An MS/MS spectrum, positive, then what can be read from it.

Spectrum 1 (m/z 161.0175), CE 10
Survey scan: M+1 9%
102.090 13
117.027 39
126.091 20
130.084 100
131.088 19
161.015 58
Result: Precursor loses CO2 to 117.027. No confident formula. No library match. RT = 75 s

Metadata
Source: Homo sapiens
MS platform: Agilent 6550 QTOF
Material: follicular fluid
Method: RPLC positive mode
Sample: fertility status: Control; sample source: Follicular fluid
Data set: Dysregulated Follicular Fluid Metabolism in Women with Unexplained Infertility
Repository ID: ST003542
